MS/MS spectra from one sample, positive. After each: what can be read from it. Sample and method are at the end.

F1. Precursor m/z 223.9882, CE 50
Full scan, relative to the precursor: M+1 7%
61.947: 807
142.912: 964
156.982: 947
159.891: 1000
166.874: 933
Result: Reads as inorganic or metal-containing ion. Retention time: 19.9 min.

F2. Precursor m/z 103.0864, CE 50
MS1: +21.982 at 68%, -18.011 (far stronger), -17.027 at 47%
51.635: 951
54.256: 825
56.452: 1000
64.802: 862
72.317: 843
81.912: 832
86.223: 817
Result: Ion formula probably C4H11N2O+. This ion alone may not settle the call. Much of the strong signal is not assigned to this ion. Retention time: 18.0 min.

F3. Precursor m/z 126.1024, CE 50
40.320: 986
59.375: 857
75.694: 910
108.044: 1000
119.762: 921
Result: Ion formula probably C6H12N3+. This ion alone may not settle the call. Much of the strong signal is not assigned to this ion. The spectrum may be mixed. Retention time: 18.0 min.

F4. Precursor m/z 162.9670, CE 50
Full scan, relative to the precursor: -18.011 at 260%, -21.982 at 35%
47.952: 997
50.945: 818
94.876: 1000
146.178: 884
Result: Reads as inorganic or metal-containing ion. Retention time: 11.2 min.

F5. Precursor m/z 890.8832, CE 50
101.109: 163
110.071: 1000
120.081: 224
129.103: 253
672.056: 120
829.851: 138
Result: No confident formula. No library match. The spectrum may be mixed. Retention time: 15.9 min.

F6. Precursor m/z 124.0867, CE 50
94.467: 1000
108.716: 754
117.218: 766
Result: The ion is C6H10N3+. This scan alone may not settle the call. Retention time: 17.8 min.

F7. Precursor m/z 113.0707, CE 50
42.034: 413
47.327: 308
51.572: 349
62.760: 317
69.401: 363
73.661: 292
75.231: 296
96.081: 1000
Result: Ion formula probably C5H9N2O+. The spectrum may be mixed. Retention time: 19.7 min.

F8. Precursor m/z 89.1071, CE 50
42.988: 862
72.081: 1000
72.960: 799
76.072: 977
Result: C4H13N2+; most likely C4H12N2 as [M+H]+. No structure assigned. Much of the strong signal is not assigned to this ion. The spectrum may be mixed. Retention time: 18.3 min.

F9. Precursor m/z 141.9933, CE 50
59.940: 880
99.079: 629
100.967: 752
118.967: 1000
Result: Reads as inorganic or metal-containing ion. The spectrum may be mixed. Retention time: 10.5 min.

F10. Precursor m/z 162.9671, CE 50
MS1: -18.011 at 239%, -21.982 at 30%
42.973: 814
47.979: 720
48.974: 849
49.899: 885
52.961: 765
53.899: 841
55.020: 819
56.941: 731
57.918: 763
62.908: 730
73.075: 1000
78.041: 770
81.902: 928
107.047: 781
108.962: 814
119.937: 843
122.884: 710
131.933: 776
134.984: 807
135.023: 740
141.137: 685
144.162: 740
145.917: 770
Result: Reads as inorganic or metal-containing ion. Retention time: 15.4 min.

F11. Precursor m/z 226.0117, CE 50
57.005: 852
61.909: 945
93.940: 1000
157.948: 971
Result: Reads as inorganic or metal-containing ion. Retention time: 11.7 min.

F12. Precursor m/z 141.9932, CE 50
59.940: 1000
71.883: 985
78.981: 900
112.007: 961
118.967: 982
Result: Reads as inorganic or metal-containing ion. The spectrum may be mixed. Retention time: 11.3 min.

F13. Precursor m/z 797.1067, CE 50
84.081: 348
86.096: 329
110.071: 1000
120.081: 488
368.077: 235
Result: No confident formula. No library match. The spectrum may be mixed. Retention time: 15.9 min.

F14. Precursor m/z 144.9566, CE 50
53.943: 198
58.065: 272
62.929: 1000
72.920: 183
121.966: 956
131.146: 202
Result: Reads as inorganic or metal-containing ion. The spectrum may be mixed. Retention time: 18.8 min.

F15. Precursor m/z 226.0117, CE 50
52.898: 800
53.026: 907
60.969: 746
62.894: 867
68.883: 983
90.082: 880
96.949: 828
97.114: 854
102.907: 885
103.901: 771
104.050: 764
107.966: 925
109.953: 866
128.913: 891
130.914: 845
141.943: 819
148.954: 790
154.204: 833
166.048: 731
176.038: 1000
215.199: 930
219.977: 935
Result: Reads as inorganic or metal-containing ion. Retention time: 14.0 min.

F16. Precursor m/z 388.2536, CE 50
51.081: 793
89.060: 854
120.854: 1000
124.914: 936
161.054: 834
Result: Ion formula probably C16H38NO9+. Much of the strong signal is not assigned to this ion. Retention time: 17.0 min.

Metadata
Mass spectrometer: Thermo Orbitrap Exploris 240
This injection: run type: blank
Data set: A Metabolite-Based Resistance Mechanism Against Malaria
